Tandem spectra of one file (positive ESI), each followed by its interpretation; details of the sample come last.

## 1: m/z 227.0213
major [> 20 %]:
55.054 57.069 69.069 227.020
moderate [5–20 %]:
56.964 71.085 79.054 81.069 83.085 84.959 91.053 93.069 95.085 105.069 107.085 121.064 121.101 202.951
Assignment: Fragments with one fitting formula: 91.053 C7H7+, 79.054 C6H7+, 71.085 C5H11+, 69.069 C5H9+, 57.069 C4H9+, 55.054 C4H7+. Possible markers: 91.053 (benzyl or tropylium). Formula candidates: C6H11O7S+, score 0.19. Retention 19.8 min.

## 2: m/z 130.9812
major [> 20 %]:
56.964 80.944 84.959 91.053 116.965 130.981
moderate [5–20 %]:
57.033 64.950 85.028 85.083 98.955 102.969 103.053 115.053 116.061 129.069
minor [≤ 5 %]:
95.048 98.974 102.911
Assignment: Unknown. Retention 19.8 min.

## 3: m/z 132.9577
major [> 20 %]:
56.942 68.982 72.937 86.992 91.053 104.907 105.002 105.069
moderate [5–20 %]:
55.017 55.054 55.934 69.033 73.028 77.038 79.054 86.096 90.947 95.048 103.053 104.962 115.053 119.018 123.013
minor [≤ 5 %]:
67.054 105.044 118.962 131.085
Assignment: Neutral losses: CO to 104.962, C2H2O to 90.947, C2H4O2 to 72.937. Retention 19.8 min.

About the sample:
Sample origin: Homo sapiens
MS platform: Orbitrap Fusion Lumos
Sample metadata: group: suite 3 material C; material: plasma (NIST RM 8231 suite); method: C18 HSS T3, positive mode; extract: cold ethanol protein precipitation
Project: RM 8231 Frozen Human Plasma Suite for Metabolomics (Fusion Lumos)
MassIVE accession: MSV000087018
